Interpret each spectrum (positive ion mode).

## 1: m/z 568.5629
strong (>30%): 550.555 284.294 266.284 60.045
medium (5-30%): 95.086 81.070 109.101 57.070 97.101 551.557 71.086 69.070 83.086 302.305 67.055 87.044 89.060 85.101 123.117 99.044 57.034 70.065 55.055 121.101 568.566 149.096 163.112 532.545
Tentatively the lipid Cer 36:0;O2 (C36H73NO3, [M+H]+). (p = 0.68). RT = 5.8 min.
Peak assignments: 55.055: C4H7+; 57.034: C3H5O+; 57.070: C4H9+; 60.045: C2H6NO+; 67.055: C5H7+; 69.070: C5H9+; 70.065: C4H8N+; 71.086: C5H11+; 81.070: C6H9+; 83.086: C6H11+; 85.101: C6H13+; 87.044: C4H7O2+; 95.086: C7H11+; 97.101: C7H13+; 99.044: C5H7O2+; 109.101: C8H13+; 123.117: C9H15+; 149.096: C10H13O+; 163.112: C11H15O+; 266.284: C18H36N+; 284.294: C18H38NO+; 302.305: C18H40NO2+; 532.545: C36H70NO+; 550.555: C36H72NO2+; 568.566: C36H74NO3+ precursor

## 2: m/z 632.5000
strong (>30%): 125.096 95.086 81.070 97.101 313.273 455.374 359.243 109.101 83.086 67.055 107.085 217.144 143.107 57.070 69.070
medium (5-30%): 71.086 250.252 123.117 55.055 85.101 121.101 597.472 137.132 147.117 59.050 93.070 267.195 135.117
Candidate ion formulas, none certain: C35H71NO6P+ 0.62. Assuming C35H71NO6P+: fragment formulas: 313.273 C19H37O3+, 267.195 C16H27O3+, 250.252 C17H32N+, 147.117 C11H15+, 143.107 C8H15O2+, 137.132 C10H17+, 135.117 C10H15+, 123.117 C9H15+, 109.101 C8H13+, 107.085 C8H11+, 97.101 C7H13+, 95.086 C7H11+, 93.070 C7H9+, 85.101 C6H13+, 83.086 C6H11+, 81.070 C6H9+, 71.086 C5H11+, 69.070 C5H9+, 67.055 C5H7+, 59.050 C3H7O+, 57.070 C4H9+, 55.055 C4H7+. RT = 6.0 min

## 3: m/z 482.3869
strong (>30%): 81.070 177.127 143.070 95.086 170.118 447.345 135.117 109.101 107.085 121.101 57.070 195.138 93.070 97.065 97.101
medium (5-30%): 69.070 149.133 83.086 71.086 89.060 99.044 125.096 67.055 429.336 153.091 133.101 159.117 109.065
Tentative composition C28H52NO5+. (p = 0.78). RT = 5.7 min.
Peak assignments: 57.070: C4H9+; 67.055: C5H7+; 69.070: C5H9+; 71.086: C5H11+; 81.070: C6H9+; 83.086: C6H11+; 93.070: C7H9+; 95.086: C7H11+; 97.065: C6H9O+; 97.101: C7H13+; 99.044: C5H7O2+; 107.085: C8H11+; 109.065: C7H9O+; 109.101: C8H13+; 135.117: C10H15+; 143.070: C7H11O3+; 149.133: C11H17+; 153.091: C9H13O2+; 159.117: C12H15+; 170.118: C9H16NO2+; 177.127: C12H17O+; 195.138: C12H19O2+; 429.336: C28H45O3+; 447.345: C28H47O4+

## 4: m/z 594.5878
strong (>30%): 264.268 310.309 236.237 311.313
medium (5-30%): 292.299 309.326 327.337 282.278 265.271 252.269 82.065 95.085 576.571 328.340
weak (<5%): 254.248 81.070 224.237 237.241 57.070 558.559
Small ions: 95.085 C7H11+, 82.065 C5H8N+. RT = 7.2 min

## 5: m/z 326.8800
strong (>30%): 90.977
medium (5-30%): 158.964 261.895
Likely inorganic or metal-containing ion. (p = 0.80). RT = 7.5 min

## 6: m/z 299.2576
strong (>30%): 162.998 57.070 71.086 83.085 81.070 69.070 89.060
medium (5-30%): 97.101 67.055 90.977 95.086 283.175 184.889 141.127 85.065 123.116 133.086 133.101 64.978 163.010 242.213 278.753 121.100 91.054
Ion formula C18H35O3+; adduct and structure open. (p = 1.00). RT = 7.5 min.
Peak assignments: 57.070: C4H9+; 67.055: C5H7+; 69.070: C5H9+; 71.086: C5H11+; 81.070: C6H9+; 83.085: C6H11+; 85.065: C5H9O+; 91.054: C7H7+; 95.086: C7H11+; 97.101: C7H13+; 123.116: C9H15+; 141.127: C9H17O+

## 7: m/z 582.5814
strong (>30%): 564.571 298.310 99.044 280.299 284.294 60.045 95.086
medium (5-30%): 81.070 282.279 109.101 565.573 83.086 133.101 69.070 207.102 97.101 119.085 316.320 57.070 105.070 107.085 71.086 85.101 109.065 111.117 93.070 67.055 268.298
Probably Cer 37:0;O2, C37H75NO3, as [M+H]+. (p = 0.76). RT = 6.7 min.
Peak assignments: 57.070: C4H9+; 60.045: C2H6NO+; 67.055: C5H7+; 69.070: C5H9+; 71.086: C5H11+; 81.070: C6H9+; 83.086: C6H11+; 85.101: C6H13+; 93.070: C7H9+; 95.086: C7H11+; 97.101: C7H13+; 99.044: C5H7O2+; 105.070: C8H9+; 107.085: C8H11+; 109.065: C7H9O+; 109.101: C8H13+; 111.117: C8H15+; 119.085: C9H11+; 268.298: C18H38N+; 280.299: C19H38N+; 282.279: C18H36NO+; 284.294: C18H38NO+; 298.310: C19H40NO+; 316.320: C19H42NO2+; 564.571: C37H74NO2+

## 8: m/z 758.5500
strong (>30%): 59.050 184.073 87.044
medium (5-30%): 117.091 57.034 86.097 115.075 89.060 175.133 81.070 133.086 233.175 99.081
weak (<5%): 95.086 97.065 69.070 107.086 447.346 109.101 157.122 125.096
Candidate ion formulas, none certain: C45H77NO6P+ 0.27. Small ions: 99.081 C6H11O+, 89.060 C4H9O2+, 87.044 C4H7O2+, 86.097 C5H12N+, 81.070 C6H9+, 59.050 C3H7O+, 57.034 C3H5O+. RT = 6.1 min

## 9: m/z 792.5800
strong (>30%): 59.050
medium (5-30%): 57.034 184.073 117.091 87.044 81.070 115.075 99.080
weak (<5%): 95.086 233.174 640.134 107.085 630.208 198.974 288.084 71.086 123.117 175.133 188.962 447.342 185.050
Small ions: 87.044 C4H7O2+, 81.070 C6H9+, 59.050 C3H7O+, 57.034 C3H5O+. RT = 7.5 min

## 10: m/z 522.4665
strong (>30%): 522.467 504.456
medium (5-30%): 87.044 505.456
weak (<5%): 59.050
Candidate ion formulas, none certain: C36H60NO+ 0.90. The first would be C36H59NO as [M+H]+. Assuming C36H60NO+: assigned ions: 504.456 C36H58N+, 59.050 C3H7O+. Precursor loses H2O to 504.456. RT = 7.6 min

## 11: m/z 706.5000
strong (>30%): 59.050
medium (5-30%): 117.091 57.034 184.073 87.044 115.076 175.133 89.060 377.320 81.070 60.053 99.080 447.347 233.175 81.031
Small ions: 115.076 C6H11O2+, 89.060 C4H9O2+, 87.044 C4H7O2+, 81.070 C6H9+, 59.050 C3H7O+, 57.034 C3H5O+. RT = 7.6 min

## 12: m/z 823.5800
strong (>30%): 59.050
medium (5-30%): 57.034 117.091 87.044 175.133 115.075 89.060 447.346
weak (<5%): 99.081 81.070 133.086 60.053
Small ions: 89.060 C4H9O2+, 87.044 C4H7O2+, 59.050 C3H7O+, 57.034 C3H5O+. RT = 7.6 min

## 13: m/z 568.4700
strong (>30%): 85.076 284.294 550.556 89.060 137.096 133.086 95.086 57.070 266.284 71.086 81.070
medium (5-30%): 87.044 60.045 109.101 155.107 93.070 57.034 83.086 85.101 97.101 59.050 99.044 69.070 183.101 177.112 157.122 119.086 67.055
Small ions: 119.086 C9H11+, 109.101 C8H13+, 97.101 C7H13+, 95.086 C7H11+, 93.070 C7H9+, 89.060 C4H9O2+, 87.044 C4H7O2+, 85.101 C6H13+, 85.076 C4H9N2+, 83.086 C6H11+, 81.070 C6H9+, 71.086 C5H11+, 69.070 C5H9+, 67.055 C5H7+, 60.045 C2H6NO+, 59.050 C3H7O+, 57.070 C4H9+, 57.034 C3H5O+. Commonly read as 89.060 (polyethylene glycol unit), though other structures fit. RT = 5.9 min

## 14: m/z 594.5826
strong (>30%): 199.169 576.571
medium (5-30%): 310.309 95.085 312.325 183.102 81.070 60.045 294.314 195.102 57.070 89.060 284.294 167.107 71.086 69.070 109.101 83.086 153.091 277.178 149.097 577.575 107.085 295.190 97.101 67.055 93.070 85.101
Tentatively the lipid Cer 38:1;O2 (C38H75NO3, [M+H]+). (p = 0.61). RT = 6.1 min.
Peak assignments: 57.070: C4H9+; 60.045: C2H6NO+; 67.055: C5H7+; 69.070: C5H9+; 71.086: C5H11+; 81.070: C6H9+; 83.086: C6H11+; 85.101: C6H13+; 93.070: C7H9+; 95.085: C7H11+; 97.101: C7H13+; 107.085: C8H11+; 109.101: C8H13+; 149.097: C10H13O+; 153.091: C9H13O2+; 167.107: C10H15O2+; 183.102: C10H15O3+; 199.169: C12H23O2+; 284.294: C18H38NO+; 294.314: C20H40N+; 310.309: C20H40NO+; 312.325: C20H42NO+; 576.571: C38H74NO2+

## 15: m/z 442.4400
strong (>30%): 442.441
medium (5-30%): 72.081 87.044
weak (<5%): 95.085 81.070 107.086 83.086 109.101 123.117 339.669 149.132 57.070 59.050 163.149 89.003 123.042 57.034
Ion C31H56N+, likely [M+H]+ of C31H55N; structure open. Likely class: Steroids and steroid derivatives. (p = 0.74). RT = 7.3 min.
Peak assignments: 57.070: C4H9+; 72.081: C4H10N+; 81.070: C6H9+; 83.086: C6H11+; 95.085: C7H11+; 107.086: C8H11+; 109.101: C8H13+; 123.117: C9H15+; 149.132: C11H17+; 163.149: C12H19+; 442.441: C31H56N+ precursor
Ranked candidates for C31H55N [M+H]+: CC(C)CCCC(C)C1CCC2C3CCC4CC(N5CCCC5)CCC4(C)C3CCC12C (in silico): 0.11; something else: 0.89

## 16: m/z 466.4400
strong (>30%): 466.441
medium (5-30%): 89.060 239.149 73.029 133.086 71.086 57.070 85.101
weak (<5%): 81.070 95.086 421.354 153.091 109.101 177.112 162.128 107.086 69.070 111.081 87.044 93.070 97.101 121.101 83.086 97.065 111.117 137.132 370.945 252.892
Small ions: 162.128 C11H16N+, 111.081 C7H11O+, 109.101 C8H13+, 107.086 C8H11+, 95.086 C7H11+, 89.060 C4H9O2+, 87.044 C4H7O2+, 85.101 C6H13+, 81.070 C6H9+, 73.029 C3H5O2+, 71.086 C5H11+, 69.070 C5H9+, 57.070 C4H9+. Commonly read as 89.060 (polyethylene glycol unit), though other structures fit. RT = 6.5 min

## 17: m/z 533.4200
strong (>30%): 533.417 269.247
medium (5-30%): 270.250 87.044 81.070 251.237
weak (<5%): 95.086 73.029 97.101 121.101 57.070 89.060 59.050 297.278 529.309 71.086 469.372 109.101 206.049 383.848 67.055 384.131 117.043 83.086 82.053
Small ions: 109.101 C8H13+, 97.101 C7H13+, 95.086 C7H11+, 89.060 C4H9O2+, 87.044 C4H7O2+, 81.070 C6H9+, 73.029 C3H5O2+, 71.086 C5H11+, 67.055 C5H7+, 59.050 C3H7O+, 57.070 C4H9+. RT = 6.8 min

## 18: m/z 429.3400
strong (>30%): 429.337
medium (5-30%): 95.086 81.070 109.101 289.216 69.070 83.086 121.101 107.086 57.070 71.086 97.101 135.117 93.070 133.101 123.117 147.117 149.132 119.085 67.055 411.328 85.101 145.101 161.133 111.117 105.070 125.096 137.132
Candidate ion formulas, none certain: C25H49O3S+ 0.45. Small ions: 161.133 C12H17+, 149.132 C11H17+, 147.117 C11H15+, 145.101 C11H13+, 137.132 C10H17+, 135.117 C10H15+, 123.117 C9H15+, 119.085 C9H11+, 111.117 C8H15+, 109.101 C8H13+, 107.086 C8H11+, 105.070 C8H9+, 97.101 C7H13+, 95.086 C7H11+, 93.070 C7H9+, 85.101 C6H13+, 83.086 C6H11+, 81.070 C6H9+, 71.086 C5H11+, 69.070 C5H9+, 67.055 C5H7+, 57.070 C4H9+. RT = 5.6 min

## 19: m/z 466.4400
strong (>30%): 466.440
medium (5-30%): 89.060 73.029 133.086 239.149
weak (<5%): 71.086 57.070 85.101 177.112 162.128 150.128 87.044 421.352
Small ions: 162.128 C11H16N+, 150.128 C10H16N+, 89.060 C4H9O2+, 87.044 C4H7O2+, 85.101 C6H13+, 73.029 C3H5O2+, 71.086 C5H11+, 57.070 C4H9+. Commonly read as 89.060 (polyethylene glycol unit), though other structures fit. RT = 7.2 min

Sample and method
Species: Homo sapiens
Mass spectrometer: Q Exactive
Study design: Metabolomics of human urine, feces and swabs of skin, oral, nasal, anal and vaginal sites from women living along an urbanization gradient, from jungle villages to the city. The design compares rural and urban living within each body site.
Clinical group: healthy
Material: anal region
Method: C18 positive ESI, Q Exactive
Extract: ethanol-water (9:1)
Study: Amerindians UrbanizationGradient
Keywords: feces, urine, skin, urban
Repository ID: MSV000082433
